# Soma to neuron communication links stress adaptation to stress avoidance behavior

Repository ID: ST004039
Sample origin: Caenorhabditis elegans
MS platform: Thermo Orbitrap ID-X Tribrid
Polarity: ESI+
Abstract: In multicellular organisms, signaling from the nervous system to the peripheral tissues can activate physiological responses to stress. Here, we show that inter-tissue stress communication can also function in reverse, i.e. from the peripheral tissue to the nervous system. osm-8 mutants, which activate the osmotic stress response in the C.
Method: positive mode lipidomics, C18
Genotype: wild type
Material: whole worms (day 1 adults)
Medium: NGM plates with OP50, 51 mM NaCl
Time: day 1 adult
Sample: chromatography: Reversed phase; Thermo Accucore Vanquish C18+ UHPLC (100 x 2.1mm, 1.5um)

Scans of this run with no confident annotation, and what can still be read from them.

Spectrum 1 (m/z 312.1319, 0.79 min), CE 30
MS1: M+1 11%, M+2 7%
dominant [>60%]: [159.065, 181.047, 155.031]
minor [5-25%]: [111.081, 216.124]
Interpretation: Tentative composition C12H23KN3O4+. Another ion of the same compound would help confirm this.

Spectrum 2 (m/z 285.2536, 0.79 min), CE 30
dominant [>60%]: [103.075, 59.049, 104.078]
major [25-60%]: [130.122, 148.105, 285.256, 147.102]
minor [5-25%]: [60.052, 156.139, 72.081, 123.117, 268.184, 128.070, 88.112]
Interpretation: Tentative composition C16H33N2O2+. Another ion of the same compound would help confirm this. (p = 0.54) The spectrum may be mixed.
Annotated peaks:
285.256 C16H33N2O2+ (precursor)
156.139 C9H18NO+
130.122 C7H16NO+
128.070 C6H10NO2+
123.117 C9H15+
103.075 C5H11O2+
88.112 C5H14N+
72.081 C4H10N+
59.049 C3H7O+

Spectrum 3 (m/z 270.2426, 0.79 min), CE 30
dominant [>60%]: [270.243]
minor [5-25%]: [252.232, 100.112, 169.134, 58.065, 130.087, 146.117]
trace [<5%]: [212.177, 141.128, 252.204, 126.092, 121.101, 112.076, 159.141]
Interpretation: C16H32NO2+; most likely C16H31NO2 as [M+H]+. No structure assigned. (p = 0.84) The spectrum may be mixed.
Annotated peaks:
270.243 C16H32NO2+ (precursor)
252.232 C16H30NO+
146.117 C7H16NO2+
130.087 C6H12NO2+
126.092 C7H12NO+
121.101 C9H13+
112.076 C6H10NO+
100.112 C6H14N+
58.065 C3H8N+

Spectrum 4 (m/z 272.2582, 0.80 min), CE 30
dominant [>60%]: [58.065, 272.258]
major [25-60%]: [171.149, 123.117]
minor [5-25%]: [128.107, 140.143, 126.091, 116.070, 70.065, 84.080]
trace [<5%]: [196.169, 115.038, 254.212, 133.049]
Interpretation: C16H34NO2+; most likely C16H33NO2 as [M+H]+. No structure assigned. (p = 0.78) The spectrum may be mixed.
Annotated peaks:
272.258 C16H34NO2+ (precursor)
140.143 C9H18N+
128.107 C7H14NO+
126.091 C7H12NO+
123.117 C9H15+
116.070 C5H10NO2+
84.080 C5H10N+
70.065 C4H8N+
58.065 C3H8N+

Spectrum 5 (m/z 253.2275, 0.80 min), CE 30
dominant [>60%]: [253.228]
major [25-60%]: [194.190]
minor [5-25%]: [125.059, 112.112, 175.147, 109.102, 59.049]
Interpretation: Ion formula C15H29N2O+; adduct and structure open. This scan alone may not settle the call. (p = 0.91) The spectrum may be mixed.
Annotated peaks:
253.228 C15H29N2O+ (precursor)
194.190 C13H24N+
175.147 C13H19+
112.112 C7H14N+
109.102 C8H13+
59.049 C3H7O+

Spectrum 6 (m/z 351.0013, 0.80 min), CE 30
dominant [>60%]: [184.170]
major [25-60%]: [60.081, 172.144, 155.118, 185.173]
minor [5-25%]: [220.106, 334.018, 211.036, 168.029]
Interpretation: Probably not a sample metabolite as such: salt cluster ion, C8H12O8Na5+. This scan alone may not settle the call. (p = 0.95)

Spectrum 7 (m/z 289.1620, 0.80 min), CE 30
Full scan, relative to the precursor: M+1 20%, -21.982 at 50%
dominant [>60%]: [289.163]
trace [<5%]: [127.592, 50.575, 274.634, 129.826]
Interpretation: Ion formula C12H26NaO6+; adduct and structure open. Another ion of the same compound would help confirm this.

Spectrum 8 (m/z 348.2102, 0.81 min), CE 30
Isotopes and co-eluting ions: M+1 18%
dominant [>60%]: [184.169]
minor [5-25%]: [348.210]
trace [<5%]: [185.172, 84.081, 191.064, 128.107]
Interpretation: Ranked ion formulas (unconfirmed): C19H30N3OS+, score 0.79. The first would be C19H29N3OS as [M+H]+. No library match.

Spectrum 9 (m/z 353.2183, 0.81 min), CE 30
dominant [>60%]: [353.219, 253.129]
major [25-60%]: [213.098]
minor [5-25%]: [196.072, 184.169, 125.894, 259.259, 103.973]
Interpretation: Ranked ion formulas (unconfirmed): C17H29N4O4+, score 0.72. The first would be C17H28N4O4 as [M+H]+. Assuming C17H29N4O4+: fragment formulas: 253.129 C11H17N4O3+, 213.098 C8H13N4O3+, 196.072 C8H10N3O3+, 184.169 C11H22NO+. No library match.

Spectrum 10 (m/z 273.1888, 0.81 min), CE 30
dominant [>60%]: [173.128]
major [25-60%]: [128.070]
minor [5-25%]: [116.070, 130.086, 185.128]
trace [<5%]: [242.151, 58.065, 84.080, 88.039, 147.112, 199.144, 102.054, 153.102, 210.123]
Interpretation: Ion formula C14H26NO4+; adduct and structure open. What was isolated is the M+1 isotope of that ion. The spectrum may be mixed.

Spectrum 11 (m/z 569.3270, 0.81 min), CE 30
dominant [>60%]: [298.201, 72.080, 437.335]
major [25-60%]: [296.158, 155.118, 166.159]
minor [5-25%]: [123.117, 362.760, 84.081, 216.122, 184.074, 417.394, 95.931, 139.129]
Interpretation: Small ions: 166.159 C11H20N+, 155.118 C8H15N2O+, 123.117 C9H15+, 84.081 C5H10N+, 72.080 C4H10N+. Commonly read as 84.081 (lysine or pipecolate immonium), though other structures fit. Ranked ion formulas (unconfirmed): C24H46N6NaO8+, score 0.15. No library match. The spectrum may be mixed.

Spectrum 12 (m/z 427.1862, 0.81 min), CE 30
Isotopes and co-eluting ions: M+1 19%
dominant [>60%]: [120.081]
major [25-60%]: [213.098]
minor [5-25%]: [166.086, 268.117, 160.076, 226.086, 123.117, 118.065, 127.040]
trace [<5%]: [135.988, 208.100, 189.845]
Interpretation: Small ions: 166.086 C9H12NO2+, 120.081 C8H10N+, 118.065 C8H8N+. Commonly read as 120.081 (phenylalanine immonium), though other structures fit. No formula scored well. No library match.

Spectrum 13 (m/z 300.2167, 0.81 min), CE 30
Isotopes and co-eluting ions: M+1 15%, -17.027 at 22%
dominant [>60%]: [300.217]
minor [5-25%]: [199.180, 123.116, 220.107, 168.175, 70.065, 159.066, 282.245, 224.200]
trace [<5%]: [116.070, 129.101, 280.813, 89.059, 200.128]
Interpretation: Tentative composition C16H30NO4+.

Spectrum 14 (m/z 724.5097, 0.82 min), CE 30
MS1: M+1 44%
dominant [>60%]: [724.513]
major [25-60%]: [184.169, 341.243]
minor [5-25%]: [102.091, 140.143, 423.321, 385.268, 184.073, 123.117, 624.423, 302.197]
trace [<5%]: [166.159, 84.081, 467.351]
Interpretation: Small ions: 166.159 C11H20N+, 140.143 C9H18N+, 123.117 C9H15+, 102.091 C5H12NO+, 84.081 C5H10N+. No formula scored well. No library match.

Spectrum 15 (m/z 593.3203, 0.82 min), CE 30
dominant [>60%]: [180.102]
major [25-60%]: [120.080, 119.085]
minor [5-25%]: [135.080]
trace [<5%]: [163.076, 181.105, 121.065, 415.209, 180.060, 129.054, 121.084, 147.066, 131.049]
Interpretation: Small ions: 135.080 C9H11O+, 120.080 C8H10N+, 119.085 C9H11+. Commonly read as 120.080 (phenylalanine immonium), though other structures fit. No formula scored well. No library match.

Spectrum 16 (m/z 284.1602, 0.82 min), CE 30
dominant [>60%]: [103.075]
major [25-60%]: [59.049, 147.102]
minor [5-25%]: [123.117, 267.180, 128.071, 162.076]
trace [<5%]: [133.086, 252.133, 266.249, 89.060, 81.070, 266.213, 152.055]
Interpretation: Ranked ion formulas (unconfirmed): C13H22N3O4+, score 0.90. The first would be C13H21N3O4 as [M+H]+. Assuming C13H22N3O4+: assigned ions: 252.133 C12H18N3O3+, 162.076 C6H12NO4+, 147.102 C7H15O3+, 133.086 C6H13O3+, 128.071 C6H10NO2+, 123.117 C9H15+, 103.075 C5H11O2+, 59.049 C3H7O+. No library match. The spectrum may be mixed.

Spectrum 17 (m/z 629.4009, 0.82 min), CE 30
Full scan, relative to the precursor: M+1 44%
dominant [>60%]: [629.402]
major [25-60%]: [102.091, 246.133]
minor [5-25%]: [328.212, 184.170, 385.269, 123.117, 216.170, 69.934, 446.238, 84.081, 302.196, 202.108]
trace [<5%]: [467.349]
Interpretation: Tentative composition C32H57N2O10+. (p = 0.60).
Annotated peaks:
629.402 C32H57N2O10+ (precursor)
446.238 C21H36NO9+
385.269 C20H37N2O5+
302.196 C15H28NO5+
246.133 C11H20NO5+
202.108 C9H16NO4+
184.170 C11H22NO+
123.117 C9H15+
102.091 C5H12NO+
84.081 C5H10N+
Candidates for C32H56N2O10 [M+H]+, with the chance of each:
CC1(C)CC(OC(=O)CCC(=O)OCCOC(=O)CCC(=O)OC2CC(C)(C)N(CCO)C(C)(C)C2)CC(C)(C)N1CCO (in silico): 0.14
none of these: 0.86

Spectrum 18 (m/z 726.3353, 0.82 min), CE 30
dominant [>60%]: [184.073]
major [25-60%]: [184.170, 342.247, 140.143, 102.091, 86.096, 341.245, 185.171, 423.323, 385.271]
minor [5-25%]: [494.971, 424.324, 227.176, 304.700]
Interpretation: Small ions: 140.143 C9H18N+, 102.091 C5H12NO+, 86.096 C5H12N+. No formula scored well. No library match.

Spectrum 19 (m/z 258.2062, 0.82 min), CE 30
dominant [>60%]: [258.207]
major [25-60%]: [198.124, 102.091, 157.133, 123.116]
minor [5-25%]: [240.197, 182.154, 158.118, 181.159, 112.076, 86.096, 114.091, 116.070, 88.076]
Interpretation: Ion formula C14H28NO3+; adduct and structure open. (p = 0.91) The spectrum may be mixed.
Annotated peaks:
258.207 C14H28NO3+ (precursor)
182.154 C11H20NO+
181.159 C12H21O+
158.118 C8H16NO2+
123.116 C9H15+
116.070 C5H10NO2+
114.091 C6H12NO+
112.076 C6H10NO+
102.091 C5H12NO+
88.076 C4H10NO+
86.096 C5H12N+

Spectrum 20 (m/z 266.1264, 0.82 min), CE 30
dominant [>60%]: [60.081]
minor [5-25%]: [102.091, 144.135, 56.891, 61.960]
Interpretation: Small ions: 102.091 C5H12NO+, 60.081 C3H10N+. No formula scored well. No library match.

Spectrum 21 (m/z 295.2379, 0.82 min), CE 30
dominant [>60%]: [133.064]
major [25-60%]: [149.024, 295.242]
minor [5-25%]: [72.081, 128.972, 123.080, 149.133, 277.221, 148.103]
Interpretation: Tentative composition C17H31N2O2+. (p = 0.56) The spectrum may be mixed.
Annotated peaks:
149.133 C11H17+
133.064 C9H9O+
123.080 C8H11O+
72.081 C4H10N+

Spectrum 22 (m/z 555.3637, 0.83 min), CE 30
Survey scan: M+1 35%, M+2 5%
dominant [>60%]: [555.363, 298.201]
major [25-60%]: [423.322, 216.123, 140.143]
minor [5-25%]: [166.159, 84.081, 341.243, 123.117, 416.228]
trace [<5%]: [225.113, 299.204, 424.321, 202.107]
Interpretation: C29H51N2O8+; most likely C29H50N2O8 as [M+H]+. No structure assigned. This scan alone may not settle the call. (p = 0.83).
Annotated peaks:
555.363 C29H51N2O8+ (precursor)
424.321 C28H42NO2+
423.322 C24H43N2O4+
341.243 C18H33N2O4+
298.201 C16H28NO4+
225.113 C12H17O4+
216.123 C10H18NO4+
202.107 C9H16NO4+
166.159 C11H20N+
140.143 C9H18N+
123.117 C9H15+
84.081 C5H10N+

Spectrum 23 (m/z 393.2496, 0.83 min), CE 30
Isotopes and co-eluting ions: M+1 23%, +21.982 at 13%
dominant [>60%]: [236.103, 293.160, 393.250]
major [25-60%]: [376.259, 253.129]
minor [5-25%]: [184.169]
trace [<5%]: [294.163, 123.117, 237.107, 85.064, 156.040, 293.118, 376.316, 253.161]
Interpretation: C20H33N4O4+; most likely C20H32N4O4 as [M+H]+. No structure assigned. (p = 0.88).
Annotated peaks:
393.250 C20H33N4O4+ (precursor)
293.160 C14H21N4O3+
253.129 C11H17N4O3+
236.103 C11H14N3O3+
184.169 C11H22NO+
123.117 C9H15+

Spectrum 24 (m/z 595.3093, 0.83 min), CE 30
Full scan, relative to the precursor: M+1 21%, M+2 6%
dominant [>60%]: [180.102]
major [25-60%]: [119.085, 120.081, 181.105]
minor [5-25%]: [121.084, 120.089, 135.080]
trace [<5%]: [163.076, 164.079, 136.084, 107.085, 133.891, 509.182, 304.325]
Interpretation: Small ions: 135.080 C9H11O+, 120.081 C8H10N+, 119.085 C9H11+. Commonly read as 120.081 (phenylalanine immonium), though other structures fit. Ranked ion formulas (unconfirmed): C25H48N4O10P+, score 0.31. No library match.

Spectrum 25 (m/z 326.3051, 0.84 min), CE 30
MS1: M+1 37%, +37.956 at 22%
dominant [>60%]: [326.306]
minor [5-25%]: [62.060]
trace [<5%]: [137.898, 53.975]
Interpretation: Likely the lipid NAE 18:1 (C20H39NO2, [M+H]+). (p = 0.81).
Annotated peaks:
326.306 C20H40NO2+ (precursor)
62.060 C2H8NO+

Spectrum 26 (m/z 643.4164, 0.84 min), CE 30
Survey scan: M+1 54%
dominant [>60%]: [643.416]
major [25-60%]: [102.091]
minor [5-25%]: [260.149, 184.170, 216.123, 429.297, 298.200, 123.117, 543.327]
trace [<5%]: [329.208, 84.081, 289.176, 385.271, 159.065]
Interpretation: Small ions: 159.065 C7H11O4+, 123.117 C9H15+, 102.091 C5H12NO+, 84.081 C5H10N+. No formula scored well. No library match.

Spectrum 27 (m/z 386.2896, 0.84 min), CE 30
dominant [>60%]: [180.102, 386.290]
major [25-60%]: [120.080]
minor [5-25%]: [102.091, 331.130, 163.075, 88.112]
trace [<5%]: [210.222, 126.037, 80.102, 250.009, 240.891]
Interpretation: Tentative composition C21H40NO5+. This scan alone may not settle the call. (p = 0.88) The spectrum may be mixed.
Annotated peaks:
386.290 C21H40NO5+ (precursor)
180.102 C10H14NO2+
163.075 C10H11O2+
120.080 C8H10N+
102.091 C5H12NO+
88.112 C5H14N+

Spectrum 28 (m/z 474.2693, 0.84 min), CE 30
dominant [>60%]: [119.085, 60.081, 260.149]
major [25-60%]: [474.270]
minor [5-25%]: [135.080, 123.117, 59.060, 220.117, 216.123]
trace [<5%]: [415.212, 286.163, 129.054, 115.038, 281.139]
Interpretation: Small ions: 135.080 C9H11O+, 123.117 C9H15+, 119.085 C9H11+, 60.081 C3H10N+, 59.060 C2H7N2+. No formula scored well. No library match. The spectrum may be mixed.

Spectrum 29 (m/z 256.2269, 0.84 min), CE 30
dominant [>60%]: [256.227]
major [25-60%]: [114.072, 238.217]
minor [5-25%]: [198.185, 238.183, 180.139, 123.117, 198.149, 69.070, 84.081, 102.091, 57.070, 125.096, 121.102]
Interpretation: Tentative composition C15H30NO2+. (p = 0.73) The spectrum may be mixed.
Annotated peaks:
256.227 C15H30NO2+ (precursor)
238.217 C15H28NO+
198.185 C12H24NO+
198.149 C11H20NO2+
125.096 C8H13O+
123.117 C9H15+
121.102 C9H13+
102.091 C5H12NO+
84.081 C5H10N+
69.070 C5H9+
57.070 C4H9+
